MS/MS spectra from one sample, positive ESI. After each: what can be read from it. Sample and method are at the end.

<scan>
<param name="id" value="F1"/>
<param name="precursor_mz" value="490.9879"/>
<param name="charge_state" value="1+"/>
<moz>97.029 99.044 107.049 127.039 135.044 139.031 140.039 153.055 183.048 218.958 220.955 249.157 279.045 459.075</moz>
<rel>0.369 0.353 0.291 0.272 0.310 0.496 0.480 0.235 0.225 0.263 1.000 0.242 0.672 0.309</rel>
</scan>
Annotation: Small ions: 127.039 C6H7O3+, 107.049 C7H7O+, 99.044 C5H7O2+, 97.029 C5H5O2+. tR 373 s.

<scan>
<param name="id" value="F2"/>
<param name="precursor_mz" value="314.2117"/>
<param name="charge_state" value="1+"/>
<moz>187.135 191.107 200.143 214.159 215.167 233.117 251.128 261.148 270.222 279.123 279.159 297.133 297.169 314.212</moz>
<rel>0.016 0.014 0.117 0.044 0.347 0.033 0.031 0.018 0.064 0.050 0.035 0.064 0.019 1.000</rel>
<label>"" "" "C14H18N+ loss of C6H10O2" "C15H20N+ loss of C5H8O2" "C15H21N+•" "" "" "" "C19H28N+ loss of CO2" "" "" "" "" "C20H28NO2+ (precursor)"</label>
</scan>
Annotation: Ion C20H28NO2+, likely [M+H]+ of C20H27NO2; structure open. Estimated probability 0.71. tR 368 s.

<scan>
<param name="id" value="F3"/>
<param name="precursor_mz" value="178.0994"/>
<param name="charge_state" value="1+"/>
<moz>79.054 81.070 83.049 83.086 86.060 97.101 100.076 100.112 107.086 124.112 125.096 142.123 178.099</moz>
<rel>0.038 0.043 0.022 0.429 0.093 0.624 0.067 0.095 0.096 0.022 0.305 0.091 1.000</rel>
<label>"C6H7+ loss of C2H10ClNO" "C6H9+ loss of C2H8ClNO" "" "C6H11+ loss of C2H6ClNO" "C4H8NO+ loss of C4H9Cl" "C7H13+ loss of CH4ClNO" "C5H10NO+ loss of C3H7Cl" "C6H14N+ loss of C2H3ClO" "" "" "" "C8H16NO+ loss of HCl" "C8H17ClNO+ (precursor)"</label>
</scan>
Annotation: Tentatively 8-chlorooctanamide, NC(=O)CCCCCCCCl (C8H16ClNO, [M+H]+). Class: Fatty Acyls. Estimated probability 0.64. tR 398 s.
Ranked candidates for C8H16ClNO [M+H]+: 8-chlorooctanamide, NC(=O)CCCCCCCCl: 0.64; none of these: 0.36

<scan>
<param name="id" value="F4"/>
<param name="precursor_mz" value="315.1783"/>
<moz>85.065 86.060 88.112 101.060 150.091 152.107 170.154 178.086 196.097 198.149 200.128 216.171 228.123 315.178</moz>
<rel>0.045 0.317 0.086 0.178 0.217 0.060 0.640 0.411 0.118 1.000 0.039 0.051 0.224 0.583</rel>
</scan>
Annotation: Ion formula C14H28NaO6+; adduct and structure open. This ion alone may not settle the call. Much of the strong signal is not assigned to this ion. tR 376 s.

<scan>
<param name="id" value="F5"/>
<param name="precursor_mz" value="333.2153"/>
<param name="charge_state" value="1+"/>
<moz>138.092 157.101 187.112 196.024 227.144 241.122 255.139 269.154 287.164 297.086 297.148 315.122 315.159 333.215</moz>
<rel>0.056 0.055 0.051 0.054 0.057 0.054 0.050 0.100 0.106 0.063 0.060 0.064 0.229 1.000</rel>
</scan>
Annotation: Ion formula probably C17H30N2NaO3+. This ion alone may not settle the call. tR 371 s.

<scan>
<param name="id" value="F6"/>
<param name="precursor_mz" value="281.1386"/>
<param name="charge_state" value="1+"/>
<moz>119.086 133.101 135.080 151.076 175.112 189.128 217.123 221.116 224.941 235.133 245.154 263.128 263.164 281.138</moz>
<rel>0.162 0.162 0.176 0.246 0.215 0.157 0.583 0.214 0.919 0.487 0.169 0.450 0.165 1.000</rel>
<label>"C9H11+ loss of C6H10O5" "C10H13+ loss of C5H8O5" "C9H11O+ loss of C6H10O4" "C9H11O2+ loss of C6H10O3" "C12H15O+ loss of C3H6O4" "C13H17O+ loss of C2H4O4" "C14H17O2+ loss of CH2O2 + H2O" "" "" "C14H19O3+ loss of CH2O2" "" "C15H19O4+ loss of H2O" "" "C15H21O5+ (precursor)"</label>
</scan>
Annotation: Ion C15H21O5+, likely [M+H]+ of C15H20O5; structure open. Estimated probability 0.90. tR 382 s.

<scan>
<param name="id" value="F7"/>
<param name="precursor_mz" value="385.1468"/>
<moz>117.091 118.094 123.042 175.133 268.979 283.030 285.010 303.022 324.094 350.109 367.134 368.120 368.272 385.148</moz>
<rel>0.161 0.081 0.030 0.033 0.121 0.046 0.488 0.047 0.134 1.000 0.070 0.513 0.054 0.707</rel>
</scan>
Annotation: Ion formula C16H26NaO9+; adduct and structure open. This scan alone may not settle the call. tR 376 s.

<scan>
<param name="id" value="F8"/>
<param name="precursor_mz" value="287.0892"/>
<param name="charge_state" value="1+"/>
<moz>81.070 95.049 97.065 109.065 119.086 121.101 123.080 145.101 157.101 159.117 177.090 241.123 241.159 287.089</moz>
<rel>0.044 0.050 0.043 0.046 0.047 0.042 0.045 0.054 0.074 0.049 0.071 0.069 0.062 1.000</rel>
<label>"C6H9+" "C6H7O+ loss of C8H9NaO4" "C6H9O+ loss of C8H7NaO4" "C7H9O+ loss of C7H7NaO4" "C9H11+ loss of C5H5NaO5" "C9H13+ loss of C5H3NaO5" "" "C11H13+ loss of C3H3NaO5" "C12H13+ loss of C2H3NaO5" "C12H15+ loss of C2HNaO5" "" "" "" "C14H16NaO5+ (precursor)"</label>
</scan>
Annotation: Ion formula probably C14H16NaO5+. Estimated probability 0.61. tR 368 s.

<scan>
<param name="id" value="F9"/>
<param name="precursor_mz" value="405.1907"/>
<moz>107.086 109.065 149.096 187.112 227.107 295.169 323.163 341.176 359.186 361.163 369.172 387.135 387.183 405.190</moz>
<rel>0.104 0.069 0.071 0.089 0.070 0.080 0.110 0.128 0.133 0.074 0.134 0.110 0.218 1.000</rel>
<label>"C8H11+" "C7H9O+" "C10H13O+" "C13H15O+" "C15H15O2+ loss of C7H14O5" "" "" "C21H25O4+ loss of CH2O2 + H2O" "C21H27O5+ loss of CH2O2" "" "" "" "" "C22H29O7+ (precursor)"</label>
</scan>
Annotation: Ion C22H29O7+, likely [M+H]+ of C22H28O7; structure open. Estimated probability 0.83. tR 392 s.

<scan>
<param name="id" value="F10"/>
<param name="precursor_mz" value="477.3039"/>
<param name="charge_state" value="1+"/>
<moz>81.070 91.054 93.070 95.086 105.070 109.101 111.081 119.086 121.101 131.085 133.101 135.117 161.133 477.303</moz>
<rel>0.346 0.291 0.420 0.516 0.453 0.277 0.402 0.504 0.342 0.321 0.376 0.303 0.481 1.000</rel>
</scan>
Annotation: Candidate ion formulas, none certain: C28H45O4S+ 0.56; C22H46NaO9+ 0.13. Assuming C28H45O4S+: assigned ions: 161.133 C12H17+, 135.117 C10H15+, 133.101 C10H13+, 131.085 C10H11+, 121.101 C9H13+, 119.086 C9H11+, 111.081 C7H11O+, 109.101 C8H13+, 105.070 C8H9+, 95.086 C7H11+, 93.070 C7H9+, 91.054 C7H7+, 81.070 C6H9+. tR 393 s.

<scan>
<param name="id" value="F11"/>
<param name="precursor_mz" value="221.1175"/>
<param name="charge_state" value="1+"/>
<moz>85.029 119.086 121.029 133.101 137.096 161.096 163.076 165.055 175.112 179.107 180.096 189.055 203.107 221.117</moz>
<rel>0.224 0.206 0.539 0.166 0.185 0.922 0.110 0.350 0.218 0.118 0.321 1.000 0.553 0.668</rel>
<label>"C4H5O2+ loss of C9H12O" "C9H11+ loss of C4H6O3" "C7H5O2+ loss of C6H12O" "C10H13+ loss of C3H4O3" "C9H13O+ loss of C4H4O2" "C11H13O+ loss of C2H4O2" "C10H11O2+ loss of C3H6O" "C9H9O3+ loss of C4H8" "C12H15O+ loss of CH2O2" "C11H15O2+ loss of C2H2O" "" "" "C13H15O2+ loss of H2O" "C13H17O3+ (precursor)"</label>
</scan>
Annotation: Ion C13H17O3+, likely [M+H]+ of C13H16O3; structure open. Estimated probability 0.84. tR 399 s.

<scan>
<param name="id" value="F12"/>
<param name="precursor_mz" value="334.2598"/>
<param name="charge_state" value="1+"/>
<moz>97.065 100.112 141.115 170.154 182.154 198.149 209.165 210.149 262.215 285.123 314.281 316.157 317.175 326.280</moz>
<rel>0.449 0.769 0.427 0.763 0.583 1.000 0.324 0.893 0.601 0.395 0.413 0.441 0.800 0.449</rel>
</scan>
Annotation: Ion formula probably C17H36NO5+. This spectrum alone may not be enough to confirm it. tR 379 s.

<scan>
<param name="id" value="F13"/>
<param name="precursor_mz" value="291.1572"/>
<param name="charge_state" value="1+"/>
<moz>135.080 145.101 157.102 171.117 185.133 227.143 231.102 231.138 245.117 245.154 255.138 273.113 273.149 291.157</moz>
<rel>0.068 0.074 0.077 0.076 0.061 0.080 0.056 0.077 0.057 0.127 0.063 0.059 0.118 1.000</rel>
<label>"C9H11O+ loss of C6H13NaO3" "C11H13+ loss of C4H11NaO4" "C12H13+ loss of C3H11NaO4" "C13H15+ loss of C2H9NaO4" "C14H17+ loss of CH7NaO4" "" "" "C15H19O2+ loss of H5NaO2" "" "" "" "" "" "C15H24NaO4+ (precursor)"</label>
</scan>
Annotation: Ion formula probably C15H24NaO4+. Estimated probability 0.73. tR 399 s.

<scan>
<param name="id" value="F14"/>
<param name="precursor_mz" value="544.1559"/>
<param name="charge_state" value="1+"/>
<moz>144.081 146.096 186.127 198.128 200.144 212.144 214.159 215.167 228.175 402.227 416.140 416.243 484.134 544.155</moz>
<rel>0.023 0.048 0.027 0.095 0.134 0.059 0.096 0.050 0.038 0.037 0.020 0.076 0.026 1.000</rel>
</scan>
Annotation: Mass differences fit C2H4O2 to 484.134. Small ions: 146.096 C10H12N+, 144.081 C10H10N+. tR 386 s.

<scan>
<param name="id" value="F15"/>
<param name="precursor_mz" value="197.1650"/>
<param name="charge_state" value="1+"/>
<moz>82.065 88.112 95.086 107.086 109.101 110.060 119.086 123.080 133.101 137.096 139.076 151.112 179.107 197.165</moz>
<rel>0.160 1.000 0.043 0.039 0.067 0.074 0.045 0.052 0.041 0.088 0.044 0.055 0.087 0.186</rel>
<label>"C5H8N+ loss of C6H13NO" "C5H14N+ loss of C6H7NO" "C7H11+ loss of C4H10N2O" "" "C8H13+ loss of C3H8N2O" "C6H8NO+ loss of C5H13N" "C9H11+ loss of C2H10N2O" "" "C10H13+ loss of CH8N2O" "C9H13O+ loss of C2H8N2" "" "C10H15O+ loss of CH6N2" "" "C11H21N2O+ (precursor)"</label>
</scan>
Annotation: Ion C11H21N2O+, likely [M+H]+ of C11H20N2O; structure open. Estimated probability 0.76. tR 385 s.

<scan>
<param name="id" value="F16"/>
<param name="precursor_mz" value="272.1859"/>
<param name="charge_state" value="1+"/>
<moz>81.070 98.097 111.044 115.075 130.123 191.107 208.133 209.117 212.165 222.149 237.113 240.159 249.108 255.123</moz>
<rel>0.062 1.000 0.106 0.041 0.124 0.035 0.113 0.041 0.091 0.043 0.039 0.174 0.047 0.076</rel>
<label>"C6H9+ loss of C8H17NO4" "C6H12N+ loss of C8H14O4" "C6H7O2+ loss of C8H19NO2" "C6H11O2+ loss of C8H15NO2" "C7H16NO+ loss of C7H10O3" "" "C12H18NO2+ loss of C2H8O2" "C12H17O3+ loss of C2H9NO" "C12H22NO2+ loss of C2H4O2" "C13H20NO2+ loss of CH6O2" "" "C13H22NO3+ loss of CH4O" "" ""</label>
</scan>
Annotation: Ion C14H26NO4+, likely [M+H]+ of C14H25NO4; structure open. Estimated probability 0.84. tR 380 s.

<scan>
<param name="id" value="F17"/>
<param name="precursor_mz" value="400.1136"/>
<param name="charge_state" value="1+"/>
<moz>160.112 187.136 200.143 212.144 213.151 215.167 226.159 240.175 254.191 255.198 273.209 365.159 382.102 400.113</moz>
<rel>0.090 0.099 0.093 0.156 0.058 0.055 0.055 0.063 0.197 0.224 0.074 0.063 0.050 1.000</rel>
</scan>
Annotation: Small ions: 160.112 C11H14N+. tR 399 s.

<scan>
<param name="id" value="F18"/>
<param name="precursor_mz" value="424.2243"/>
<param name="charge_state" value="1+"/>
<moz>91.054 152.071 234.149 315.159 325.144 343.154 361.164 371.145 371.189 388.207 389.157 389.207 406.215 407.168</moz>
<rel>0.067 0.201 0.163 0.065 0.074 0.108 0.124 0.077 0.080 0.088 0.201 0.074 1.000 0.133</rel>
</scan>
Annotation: Small ions: 152.071 C8H10NO2+, 91.054 C7H7+. tR 373 s.

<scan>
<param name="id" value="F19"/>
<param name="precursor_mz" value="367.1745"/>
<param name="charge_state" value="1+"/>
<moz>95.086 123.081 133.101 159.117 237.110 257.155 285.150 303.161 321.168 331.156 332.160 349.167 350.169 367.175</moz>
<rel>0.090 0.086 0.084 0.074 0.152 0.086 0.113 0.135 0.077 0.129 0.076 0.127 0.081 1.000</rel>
<label>"C7H11+" "" "C10H13+" "C12H15+" "" "" "C18H21O3+ loss of CH6O4" "" "" "" "" "" "" "C19H27O7+ (precursor)"</label>
</scan>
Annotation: Ion C19H27O7+, likely [M+H]+ of C19H26O7; structure open. Estimated probability 0.95. tR 401 s.

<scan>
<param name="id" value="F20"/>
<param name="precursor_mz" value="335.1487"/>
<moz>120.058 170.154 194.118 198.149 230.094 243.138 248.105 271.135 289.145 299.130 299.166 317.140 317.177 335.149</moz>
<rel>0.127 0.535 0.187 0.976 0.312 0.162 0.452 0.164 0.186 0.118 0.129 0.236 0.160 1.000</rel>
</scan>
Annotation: Ion formula probably C18H23O6+. tR 372 s.

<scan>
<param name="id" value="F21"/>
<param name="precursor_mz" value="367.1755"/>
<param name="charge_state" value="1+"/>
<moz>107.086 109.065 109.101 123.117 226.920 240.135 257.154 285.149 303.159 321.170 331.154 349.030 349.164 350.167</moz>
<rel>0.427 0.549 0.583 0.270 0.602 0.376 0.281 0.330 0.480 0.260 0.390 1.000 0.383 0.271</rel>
<label>"C8H11+" "C7H9O+" "C8H13+" "C9H15+" "" "C13H20O4+•" "C17H21O2+ loss of C2H6O5" "C18H21O3+ loss of CH6O4" "C18H23O4+ loss of CH2O2 + H2O" "C18H25O5+ loss of CH2O2" "C19H23O5+ loss of 2 H2O" "" "C19H25O6+ loss of H2O" ""</label>
</scan>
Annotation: Ion C19H27O7+, likely [M+H]+ of C19H26O7; structure open. Estimated probability 0.90. tR 367 s.

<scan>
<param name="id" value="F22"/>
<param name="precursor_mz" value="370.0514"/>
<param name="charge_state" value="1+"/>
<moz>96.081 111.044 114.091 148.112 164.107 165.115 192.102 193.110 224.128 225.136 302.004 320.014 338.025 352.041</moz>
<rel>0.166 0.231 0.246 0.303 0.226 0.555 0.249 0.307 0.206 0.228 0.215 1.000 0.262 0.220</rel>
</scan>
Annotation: Candidate ion formulas, none certain: C16H17ClNO5S+ 0.11. Mass differences fit H2O to 352.041, CH4O to 338.025. Small ions: 164.107 C10H14NO+, 148.112 C10H14N+, 114.091 C6H12NO+, 111.044 C6H7O2+, 96.081 C6H10N+. tR 370 s.

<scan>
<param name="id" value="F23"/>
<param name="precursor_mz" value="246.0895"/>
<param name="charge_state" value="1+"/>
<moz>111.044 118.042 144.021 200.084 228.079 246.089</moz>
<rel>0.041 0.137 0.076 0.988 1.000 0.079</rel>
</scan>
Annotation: Candidate ion formulas, none certain: C10H17NO4P+ 0.51; C11H17ClNO3+ 0.42. The first would be C10H16NO4P as [M+H]+. Mass differences fit H2O to 228.079, CH2O2 to 200.084. tR 401 s.

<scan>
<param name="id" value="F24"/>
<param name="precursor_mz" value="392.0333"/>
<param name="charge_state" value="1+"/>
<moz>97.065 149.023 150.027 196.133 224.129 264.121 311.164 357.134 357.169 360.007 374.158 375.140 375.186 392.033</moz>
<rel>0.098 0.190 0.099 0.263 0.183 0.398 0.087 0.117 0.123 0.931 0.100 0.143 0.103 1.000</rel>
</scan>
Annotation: Mass differences fit CH4O to 360.007. Small ions: 149.023 C8H5O3+, 97.065 C6H9O+. Possible markers: 149.023 (phthalate). tR 370 s.

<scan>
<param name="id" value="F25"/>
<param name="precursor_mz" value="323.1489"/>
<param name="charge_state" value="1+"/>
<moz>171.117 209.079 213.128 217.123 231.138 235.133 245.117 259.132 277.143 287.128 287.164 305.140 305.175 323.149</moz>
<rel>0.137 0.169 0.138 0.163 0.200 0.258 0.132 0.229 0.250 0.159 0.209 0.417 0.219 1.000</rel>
<label>"C13H15+ loss of C4H8O6" "" "C15H17O+ loss of C2H6O5" "C14H17O2+ loss of C3H6O4" "C15H19O2+ loss of C2H4O4" "C14H19O3+ loss of C3H4O3" "C15H17O3+ loss of C2H6O3" "C16H19O3+ loss of CH2O2 + H2O" "C16H21O4+ loss of CH2O2" "C17H19O4+ loss of 2 H2O" "" "" "" "C17H23O6+ (precursor)"</label>
</scan>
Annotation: Ion C17H23O6+, likely [M+H]+ of C17H22O6; structure open. Estimated probability 0.88. tR 373 s.

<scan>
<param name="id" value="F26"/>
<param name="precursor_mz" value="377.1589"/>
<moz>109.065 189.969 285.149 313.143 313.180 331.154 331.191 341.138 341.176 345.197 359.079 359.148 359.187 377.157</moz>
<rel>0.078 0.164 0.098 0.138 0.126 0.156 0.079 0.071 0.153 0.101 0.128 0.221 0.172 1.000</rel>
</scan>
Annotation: Mass differences fit H2O to 359.148, 2 H2O to 341.138, CH2O2 to 331.154, CH2O2 + H2O to 313.143. Small ions: 109.065 C7H9O+. tR 394 s.

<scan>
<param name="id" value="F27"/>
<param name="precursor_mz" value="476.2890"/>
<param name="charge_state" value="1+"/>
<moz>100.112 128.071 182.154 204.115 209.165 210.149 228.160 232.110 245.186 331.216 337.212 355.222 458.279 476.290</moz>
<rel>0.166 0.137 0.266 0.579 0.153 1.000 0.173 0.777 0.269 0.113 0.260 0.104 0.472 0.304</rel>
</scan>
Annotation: Mass differences fit H2O to 458.279. Small ions: 128.071 C6H10NO2+, 100.112 C6H14N+. tR 384 s.

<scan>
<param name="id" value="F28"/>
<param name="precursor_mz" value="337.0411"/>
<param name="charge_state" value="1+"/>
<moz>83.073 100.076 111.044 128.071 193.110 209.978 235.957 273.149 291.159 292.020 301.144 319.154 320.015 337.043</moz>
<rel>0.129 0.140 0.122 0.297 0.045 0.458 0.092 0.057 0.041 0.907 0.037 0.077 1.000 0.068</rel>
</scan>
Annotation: Candidate ion formulas, none certain: C8H15N2NaO9P+ 0.55; C15H14ClN2O3S+ 0.41. The first would be C8H15N2O9P as [M+Na]+. Assuming C8H15N2NaO9P+: peaks explained: 320.015 C8H12NNaO9P+, 292.020 C7H12NNaO8P+, 235.957 C3H4NNaO8P+, 209.978 C2H6NNaO7P+, 128.071 C6H10NO2+, 111.044 C6H7O2+, 100.076 C5H10NO+. Mass differences fit NH3 to 320.015, CH3NO to 292.020. tR 382 s.

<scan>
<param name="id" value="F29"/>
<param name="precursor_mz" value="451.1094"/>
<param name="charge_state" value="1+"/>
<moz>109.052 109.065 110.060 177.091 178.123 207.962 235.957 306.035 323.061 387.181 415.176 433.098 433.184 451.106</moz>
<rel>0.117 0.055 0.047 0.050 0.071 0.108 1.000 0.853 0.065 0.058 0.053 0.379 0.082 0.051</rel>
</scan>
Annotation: Mass differences fit H2O to 433.098. Small ions: 109.065 C7H9O+. tR 391 s.

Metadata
Source given for the study: environmental samples
Acquired on: Q Exactive
Sample metadata: material: seawater dissolved organic matter extract; extract: PPL solid-phase extraction, methanol eluate; setting: dark incubation experiment
Study: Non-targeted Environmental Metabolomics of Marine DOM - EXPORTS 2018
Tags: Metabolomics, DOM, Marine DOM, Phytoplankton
